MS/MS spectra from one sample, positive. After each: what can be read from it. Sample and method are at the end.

add_spectrum(id="F1", parent_mz=658.5256, charge="1+", mz_values=[79.054,81.070,83.086,85.101,93.070,95.085,97.101,109.101,125.096,135.117,227.128,277.216,313.274,589.481], intensity_values=[32,50,25,54,30,48,28,39,28,22,100,24,63,22], ion=["C6H7+","C6H9+","C6H11+","C6H13+","C7H9+","C7H11+","C7H13+","C8H13+","C8H13O+","C10H15+","C12H19O4+","C18H29O2+","C19H37O3+",""])
Result: Ion C37H72NO8+, likely [M+NH4]+ of C37H68O8; structure open. Estimated probability 0.84. Eluted at 9.8 min.

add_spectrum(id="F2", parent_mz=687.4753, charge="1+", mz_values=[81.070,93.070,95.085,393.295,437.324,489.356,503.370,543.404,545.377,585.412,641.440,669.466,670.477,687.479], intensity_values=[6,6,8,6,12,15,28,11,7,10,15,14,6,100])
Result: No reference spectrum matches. No formula scored well. Mass differences fit H2O to 669.466. Fragments with one fitting formula: 95.085 C7H11+, 93.070 C7H9+, 81.070 C6H9+. Eluted at 9.8 min.

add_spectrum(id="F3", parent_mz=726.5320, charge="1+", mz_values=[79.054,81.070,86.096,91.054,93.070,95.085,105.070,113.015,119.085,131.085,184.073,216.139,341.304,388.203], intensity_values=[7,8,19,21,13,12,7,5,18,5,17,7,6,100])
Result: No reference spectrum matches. Candidate ion formulas, none certain: C44H72NO7+ (97% of fragment height). Fragments with one fitting formula: 131.085 C10H11+, 119.085 C9H11+, 105.070 C8H9+, 95.085 C7H11+, 93.070 C7H9+, 91.054 C7H7+, 86.096 C5H12N+, 81.070 C6H9+, 79.054 C6H7+. Commonly read as 91.054 (benzyl or tropylium), though other structures fit. Eluted at 9.8 min.

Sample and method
Sample origin: Tunicata
Acquired on: 6545 Q-TOF LC/MS
Preparation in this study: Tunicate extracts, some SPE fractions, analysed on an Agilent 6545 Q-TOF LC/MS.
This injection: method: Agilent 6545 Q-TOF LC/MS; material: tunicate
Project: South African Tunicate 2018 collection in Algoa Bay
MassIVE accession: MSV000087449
